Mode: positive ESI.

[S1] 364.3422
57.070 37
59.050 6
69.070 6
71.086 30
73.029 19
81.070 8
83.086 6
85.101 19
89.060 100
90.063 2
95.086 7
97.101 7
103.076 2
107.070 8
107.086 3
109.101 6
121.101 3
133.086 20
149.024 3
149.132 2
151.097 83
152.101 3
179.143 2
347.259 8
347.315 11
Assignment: [M+NH4]+ of C20H42O4; a weak lead is 2-[2-(2-tetradecoxyethoxy)ethoxy]ethanol, CCCCCCCCCCCCCCOCCOCCOCCO or something close to it. Class: Organooxygen compounds. Confidence 0.63. RT = 5.7 min.
Ranked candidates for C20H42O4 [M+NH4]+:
2-[2-(2-tetradecoxyethoxy)ethoxy]ethanol, CCCCCCCCCCCCCCOCCOCCOCCO, p=0.63
none of these, p=0.37
Assigned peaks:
347.315 C20H43O4+ loss of NH3
151.097 C6H15O4+
109.101 C8H13+
107.070 C4H11O3+
97.101 C7H13+
95.086 C7H11+
85.101 C6H13+
83.086 C6H11+
81.070 C6H9+
73.029 C3H5O2+
71.086 C5H11+
69.070 C5H9+
59.050 C3H7O+
57.070 C4H9+

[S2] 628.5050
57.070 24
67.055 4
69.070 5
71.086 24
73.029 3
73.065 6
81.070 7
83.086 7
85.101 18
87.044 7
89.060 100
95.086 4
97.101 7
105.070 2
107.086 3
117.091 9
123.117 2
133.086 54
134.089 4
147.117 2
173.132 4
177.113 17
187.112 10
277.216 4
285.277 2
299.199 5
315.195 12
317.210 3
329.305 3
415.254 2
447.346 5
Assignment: By mass alone: 97.101 C7H13+, 89.060 C4H9O2+, 87.044 C4H7O2+, 85.101 C6H13+, 83.086 C6H11+, 81.070 C6H9+, 71.086 C5H11+, 69.070 C5H9+, 57.070 C4H9+. Possible markers: 89.060 (polyethylene glycol unit). No formula scored well. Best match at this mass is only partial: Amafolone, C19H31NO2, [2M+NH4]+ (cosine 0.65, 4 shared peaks). RT = 5.7 min

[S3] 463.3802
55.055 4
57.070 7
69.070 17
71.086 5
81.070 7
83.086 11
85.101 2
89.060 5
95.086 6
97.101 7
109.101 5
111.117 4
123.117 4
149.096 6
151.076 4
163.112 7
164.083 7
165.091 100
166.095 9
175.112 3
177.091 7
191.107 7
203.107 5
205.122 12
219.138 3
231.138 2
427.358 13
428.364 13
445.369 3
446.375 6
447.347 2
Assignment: [M+H]+ of C29H50O4; a weak lead is Cc1c(C)c2c(c(C)c1O)CCC(C)(CCCC(C)CCCC(C)(O)CCCC(C)(C)O)O2 or something close to it. Class: Prenol lipids. Confidence 0.51. RT = 5.7 min.
Ranked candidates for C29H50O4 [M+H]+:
Cc1c(C)c2c(c(C)c1O)CCC(C)(CCCC(C)CCCC(C)(O)CCCC(C)(C)O)O2, p=0.15
Cc1c(C)c2c(c(C)c1O)CCC(C)(CCCC(C)CC(O)CC(C)CCCC(C)(C)O)O2, p=0.05
none of these, p=0.80
Assigned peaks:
428.364 C29H48O2+•
427.358 C29H47O2+ loss of 2 H2O
205.122 C13H17O2+
203.107 C13H15O2+
191.107 C12H15O2+
177.091 C11H13O2+
165.091 C10H13O2+
163.112 C11H15O+
149.096 C10H13O+
111.117 C8H15+
109.101 C8H13+
97.101 C7H13+
95.086 C7H11+
83.086 C6H11+
81.070 C6H9+
71.086 C5H11+
69.070 C5H9+
57.070 C4H9+
55.055 C4H7+

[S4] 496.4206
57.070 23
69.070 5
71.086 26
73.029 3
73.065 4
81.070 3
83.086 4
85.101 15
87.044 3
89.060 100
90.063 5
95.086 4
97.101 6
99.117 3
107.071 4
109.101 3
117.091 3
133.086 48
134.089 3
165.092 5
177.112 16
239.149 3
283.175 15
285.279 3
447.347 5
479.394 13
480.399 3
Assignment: [M+NH4]+ of C26H54O7; a weak lead is 3,6,9,12,15,18-Hexaoxadotriacontan-1-ol, CCCCCCCCCCCCCCOCCOCCOCCOCCOCCOCCO or something close to it. Class: Organooxygen compounds. Confidence 0.57. RT = 5.7 min.
Ranked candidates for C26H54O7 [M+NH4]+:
3,6,9,12,15,18-Hexaoxadotriacontan-1-ol, CCCCCCCCCCCCCCOCCOCCOCCOCCOCCOCCO, p=0.57
none of these, p=0.43
Assigned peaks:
479.394 C26H55O7+ loss of NH3
283.175 C12H27O7+
165.092 C10H13O2+
97.101 C7H13+
95.086 C7H11+
85.101 C6H13+
73.065 C4H9O+
71.086 C5H11+
69.070 C5H9+
57.070 C4H9+

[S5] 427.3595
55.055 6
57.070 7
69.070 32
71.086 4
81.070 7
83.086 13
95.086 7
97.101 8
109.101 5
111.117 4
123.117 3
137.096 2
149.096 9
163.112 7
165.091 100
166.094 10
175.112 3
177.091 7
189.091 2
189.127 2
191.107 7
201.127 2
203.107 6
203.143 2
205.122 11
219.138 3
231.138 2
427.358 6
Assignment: Likely formula C29H46O2 ([M+H]+, ion C29H47O2+). Class: Prenol lipids. Confidence 0.84. RT = 5.7 min.
Ranked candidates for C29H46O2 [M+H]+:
CC(C)=CCCC(C)=CCCC(C)CCCC1(C)CCc2c(C)c(O)c(C)c(C)c2O1, p=0.49
none of these, p=0.51
Assigned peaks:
427.358 C29H47O2+ precursor
205.122 C13H17O2+
203.107 C13H15O2+
191.107 C12H15O2+
177.091 C11H13O2+
165.091 C10H13O2+
163.112 C11H15O+
149.096 C10H13O+
111.117 C8H15+
109.101 C8H13+
97.101 C7H13+
95.086 C7H11+
83.086 C6H11+
81.070 C6H9+
69.070 C5H9+
57.070 C4H9+
55.055 C4H7+

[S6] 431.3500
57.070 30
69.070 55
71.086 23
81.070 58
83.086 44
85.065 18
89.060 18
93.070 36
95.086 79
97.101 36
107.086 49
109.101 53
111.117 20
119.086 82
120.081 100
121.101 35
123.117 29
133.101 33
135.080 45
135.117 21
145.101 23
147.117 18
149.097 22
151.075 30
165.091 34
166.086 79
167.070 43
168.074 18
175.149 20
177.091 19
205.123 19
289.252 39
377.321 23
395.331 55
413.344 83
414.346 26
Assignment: Losses from the precursor: 2 H2O to 395.331. By mass alone: 149.097 C10H13O+, 147.117 C11H15+, 145.101 C11H13+, 135.117 C10H15+, 133.101 C10H13+, 123.117 C9H15+, 121.101 C9H13+, 120.081 C8H10N+, 119.086 C9H11+, 111.117 C8H15+, 109.101 C8H13+, 107.086 C8H11+, 97.101 C7H13+, 95.086 C7H11+, 93.070 C7H9+, 89.060 C4H9O2+, 83.086 C6H11+, 81.070 C6H9+, 71.086 C5H11+, 69.070 C5H9+, 57.070 C4H9+. Possible markers: 120.081 (phenylalanine immonium), 89.060 (polyethylene glycol unit). No formula scored well. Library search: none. RT = 5.7 min

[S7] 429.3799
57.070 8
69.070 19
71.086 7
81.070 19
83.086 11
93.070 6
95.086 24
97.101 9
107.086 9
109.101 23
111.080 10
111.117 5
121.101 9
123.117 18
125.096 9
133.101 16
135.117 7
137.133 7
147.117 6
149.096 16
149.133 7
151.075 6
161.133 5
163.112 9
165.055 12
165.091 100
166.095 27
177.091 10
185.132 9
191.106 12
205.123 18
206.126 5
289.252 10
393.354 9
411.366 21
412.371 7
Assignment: By mass alone: 161.133 C12H17+, 149.133 C11H17+, 147.117 C11H15+, 137.133 C10H17+, 135.117 C10H15+, 133.101 C10H13+, 123.117 C9H15+, 121.101 C9H13+, 111.117 C8H15+, 109.101 C8H13+, 107.086 C8H11+, 97.101 C7H13+, 95.086 C7H11+, 93.070 C7H9+, 83.086 C6H11+, 81.070 C6H9+, 71.086 C5H11+, 69.070 C5H9+, 57.070 C4H9+. Tentative formulas, best first: C23H49N4O3+ (score 0.20, explains 85%). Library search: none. RT = 5.7 min

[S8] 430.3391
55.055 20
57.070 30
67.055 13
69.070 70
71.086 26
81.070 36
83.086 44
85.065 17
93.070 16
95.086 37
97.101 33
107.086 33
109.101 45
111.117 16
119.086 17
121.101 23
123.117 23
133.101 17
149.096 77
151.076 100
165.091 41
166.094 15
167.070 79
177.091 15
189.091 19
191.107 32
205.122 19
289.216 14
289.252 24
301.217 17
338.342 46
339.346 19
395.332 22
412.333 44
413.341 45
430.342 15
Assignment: By mass alone: 133.101 C10H13+, 123.117 C9H15+, 121.101 C9H13+, 119.086 C9H11+, 111.117 C8H15+, 109.101 C8H13+, 107.086 C8H11+, 97.101 C7H13+, 95.086 C7H11+, 93.070 C7H9+, 83.086 C6H11+, 81.070 C6H9+, 71.086 C5H11+, 69.070 C5H9+, 67.055 C5H7+, 57.070 C4H9+, 55.055 C4H7+. No formula scored well. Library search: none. RT = 5.8 min

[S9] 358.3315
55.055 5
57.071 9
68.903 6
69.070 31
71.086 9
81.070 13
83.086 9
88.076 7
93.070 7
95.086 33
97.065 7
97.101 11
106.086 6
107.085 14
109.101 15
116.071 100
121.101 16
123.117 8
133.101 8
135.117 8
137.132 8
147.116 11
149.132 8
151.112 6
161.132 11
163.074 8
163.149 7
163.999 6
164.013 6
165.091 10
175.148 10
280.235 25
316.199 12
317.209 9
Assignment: Tentative composition C21H44NO3+. Confidence 0.78. RT = 5.7 min.
Assigned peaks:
175.148 C13H19+
163.149 C12H19+
161.132 C12H17+
151.112 C10H15O+
149.132 C11H17+
147.116 C11H15+
137.132 C10H17+
135.117 C10H15+
133.101 C10H13+
123.117 C9H15+
121.101 C9H13+
116.071 C5H10NO2+
109.101 C8H13+
107.085 C8H11+
106.086 C4H12NO2+
97.101 C7H13+
97.065 C6H9O+
95.086 C7H11+
93.070 C7H9+
88.076 C4H10NO+
83.086 C6H11+
81.070 C6H9+
71.086 C5H11+
69.070 C5H9+
57.071 C4H9+
55.055 C4H7+

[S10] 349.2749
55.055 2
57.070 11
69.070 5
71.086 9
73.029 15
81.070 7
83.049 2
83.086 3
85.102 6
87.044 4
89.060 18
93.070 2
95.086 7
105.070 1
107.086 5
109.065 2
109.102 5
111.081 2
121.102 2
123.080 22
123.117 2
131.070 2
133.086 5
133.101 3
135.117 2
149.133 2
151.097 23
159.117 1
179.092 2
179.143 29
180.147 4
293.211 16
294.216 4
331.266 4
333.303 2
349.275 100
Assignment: Likely formula C22H36O3 ([M+H]+, ion C22H37O3+). Confidence 0.82. RT = 5.7 min.
Ranked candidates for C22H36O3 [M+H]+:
12,15-Epoxy-13,14-dimethyleicosa-10,12,14-trienoic acid, CCCCCc1oc(C=CCCCCCCCCC(=O)O)c(C)c1C, p=0.29
none of these, p=0.71
Assigned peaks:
349.275 C22H37O3+ precursor
293.211 C18H29O3+ loss of C4H8
179.143 C12H19O+
159.117 C12H15+
149.133 C11H17+
135.117 C10H15+
133.101 C10H13+
131.070 C6H11O3+
123.117 C9H15+
123.080 C8H11O+
121.102 C9H13+
111.081 C7H11O+
109.102 C8H13+
109.065 C7H9O+
107.086 C8H11+
105.070 C8H9+
95.086 C7H11+
93.070 C7H9+
87.044 C4H7O2+
85.102 C6H13+
83.086 C6H11+
83.049 C5H7O+
81.070 C6H9+
73.029 C3H5O2+
71.086 C5H11+
69.070 C5H9+
57.070 C4H9+
55.055 C4H7+

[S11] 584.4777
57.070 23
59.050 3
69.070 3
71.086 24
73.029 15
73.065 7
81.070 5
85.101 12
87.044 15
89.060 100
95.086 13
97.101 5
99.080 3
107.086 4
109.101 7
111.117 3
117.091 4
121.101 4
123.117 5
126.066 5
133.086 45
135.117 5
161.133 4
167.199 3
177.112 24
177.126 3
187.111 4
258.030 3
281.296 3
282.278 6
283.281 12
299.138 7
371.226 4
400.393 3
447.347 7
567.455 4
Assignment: [M+NH4]+ of C30H62O9; a weak lead is CCCCCCCCCCCCCCOCCOCCOCCOCCOCCOCCOCCOCCO or something close to it. Class: Organooxygen compounds. Confidence 0.57. RT = 5.7 min.
Ranked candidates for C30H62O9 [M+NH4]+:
CCCCCCCCCCCCCCOCCOCCOCCOCCOCCOCCOCCOCCO, p=0.57
none of these, p=0.43
Assigned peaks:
282.278 C18H36NO+
187.111 C13H15O+
177.112 C8H17O4+
135.117 C10H15+
133.086 C6H13O3+
123.117 C9H15+
117.091 C6H13O2+
109.101 C8H13+
97.101 C7H13+
95.086 C7H11+
89.060 C4H9O2+
87.044 C4H7O2+
85.101 C6H13+
81.070 C6H9+
73.065 C4H9O+
73.029 C3H5O2+
71.086 C5H11+
57.070 C4H9+

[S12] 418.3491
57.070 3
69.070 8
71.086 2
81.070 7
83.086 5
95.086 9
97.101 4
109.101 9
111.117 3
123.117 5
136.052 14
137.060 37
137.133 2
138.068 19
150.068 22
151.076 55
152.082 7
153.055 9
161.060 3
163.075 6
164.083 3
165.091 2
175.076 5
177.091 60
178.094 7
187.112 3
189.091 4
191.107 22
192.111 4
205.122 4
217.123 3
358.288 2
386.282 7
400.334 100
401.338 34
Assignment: By mass alone: 109.101 C8H13+, 95.086 C7H11+, 83.086 C6H11+, 81.070 C6H9+, 69.070 C5H9+. No formula scored well. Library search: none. RT = 5.7 min

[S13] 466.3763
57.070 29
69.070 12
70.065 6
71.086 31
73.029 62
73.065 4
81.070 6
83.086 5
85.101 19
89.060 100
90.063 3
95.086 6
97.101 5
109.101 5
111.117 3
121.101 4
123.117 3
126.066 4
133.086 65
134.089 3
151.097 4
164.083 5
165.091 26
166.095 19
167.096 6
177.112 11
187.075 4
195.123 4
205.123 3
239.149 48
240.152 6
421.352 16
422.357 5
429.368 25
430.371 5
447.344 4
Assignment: Tentative composition C24H52NO7+. A better scan would help confirm this. Confidence 0.73. RT = 5.7 min.
Ranked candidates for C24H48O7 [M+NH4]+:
CCCCCCCCCCCCCC(=O)OCCOCCOCCOCCOCCO, p=0.04
CCCCCCCCCCCCCOCCOCCOCCOCCOCCOC=O (in silico), p=0.04
CCCCCCCCCCCCOCCOCCOCCOCCOCCOC(C)=O, p=0.03
none of these, p=0.89
Assigned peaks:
421.352 C23H49O6+ loss of CH3NO
239.149 C10H23O6+
165.091 C10H13O2+
109.101 C8H13+
97.101 C7H13+
95.086 C7H11+
85.101 C6H13+
83.086 C6H11+
81.070 C6H9+
73.029 C3H5O2+
71.086 C5H11+
69.070 C5H9+
57.070 C4H9+

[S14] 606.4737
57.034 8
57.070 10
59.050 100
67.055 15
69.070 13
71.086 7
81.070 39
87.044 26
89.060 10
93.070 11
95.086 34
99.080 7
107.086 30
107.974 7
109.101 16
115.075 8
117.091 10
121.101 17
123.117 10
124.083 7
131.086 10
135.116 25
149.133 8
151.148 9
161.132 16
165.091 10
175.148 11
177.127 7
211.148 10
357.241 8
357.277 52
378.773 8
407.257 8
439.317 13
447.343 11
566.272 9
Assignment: Tentative composition C36H64NO6+. Confidence 0.80. RT = 5.7 min.
Assigned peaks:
357.277 C24H37O2+
211.148 C16H19+
177.127 C12H17O+
175.148 C13H19+
165.091 C10H13O2+
161.132 C12H17+
151.148 C11H19+
149.133 C11H17+
135.116 C10H15+
131.086 C10H11+
123.117 C9H15+
121.101 C9H13+
117.091 C6H13O2+
115.075 C6H11O2+
109.101 C8H13+
107.086 C8H11+
99.080 C6H11O+
95.086 C7H11+
93.070 C7H9+
87.044 C4H7O2+
81.070 C6H9+
71.086 C5H11+
69.070 C5H9+
67.055 C5H7+
59.050 C3H7O+
57.070 C4H9+
57.034 C3H5O+

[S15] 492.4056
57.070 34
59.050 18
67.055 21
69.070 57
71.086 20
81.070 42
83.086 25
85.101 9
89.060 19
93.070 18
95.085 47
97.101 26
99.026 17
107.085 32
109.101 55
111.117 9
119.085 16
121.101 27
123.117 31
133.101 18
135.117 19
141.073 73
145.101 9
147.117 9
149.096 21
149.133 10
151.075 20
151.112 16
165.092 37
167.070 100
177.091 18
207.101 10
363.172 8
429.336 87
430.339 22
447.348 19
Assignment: Tentative composition C30H54NO4+. A better scan would help confirm this. Confidence 0.81. RT = 5.8 min.
Assigned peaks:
447.348 C28H47O4+ loss of C2H7N
429.336 C28H45O3+ loss of C2H9NO
207.101 C12H15O3+
177.091 C11H13O2+
167.070 C9H11O3+
165.092 C10H13O2+
151.112 C10H15O+
151.075 C9H11O2+
149.133 C11H17+
149.096 C10H13O+
147.117 C11H15+
145.101 C11H13+
135.117 C10H15+
133.101 C10H13+
123.117 C9H15+
121.101 C9H13+
119.085 C9H11+
111.117 C8H15+
109.101 C8H13+
107.085 C8H11+
97.101 C7H13+
95.085 C7H11+
93.070 C7H9+
85.101 C6H13+
83.086 C6H11+
81.070 C6H9+
71.086 C5H11+
69.070 C5H9+
67.055 C5H7+
59.050 C3H7O+
57.070 C4H9+

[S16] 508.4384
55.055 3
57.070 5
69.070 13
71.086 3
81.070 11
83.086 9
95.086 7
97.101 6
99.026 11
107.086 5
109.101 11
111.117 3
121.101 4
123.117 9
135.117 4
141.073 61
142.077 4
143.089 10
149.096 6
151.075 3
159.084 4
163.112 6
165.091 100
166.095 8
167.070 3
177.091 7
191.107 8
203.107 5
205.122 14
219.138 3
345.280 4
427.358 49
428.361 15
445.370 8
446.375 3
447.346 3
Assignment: Tentative composition C31H58NO4+. A better scan would help confirm this. Confidence 0.77. RT = 5.7 min.
Assigned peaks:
445.370 C29H49O3+ loss of C2H9NO
427.358 C29H47O2+ loss of C2H11NO2
205.122 C13H17O2+
203.107 C13H15O2+
191.107 C12H15O2+
177.091 C11H13O2+
165.091 C10H13O2+
163.112 C11H15O+
149.096 C10H13O+
135.117 C10H15+
123.117 C9H15+
109.101 C8H13+
107.086 C8H11+
97.101 C7H13+
95.086 C7H11+
83.086 C6H11+
81.070 C6H9+
69.070 C5H9+
57.070 C4H9+

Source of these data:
Sample origin: Rattus norvegicus
Acquired on: Q Exactive
Material: feces
Title: ONR RatStudy
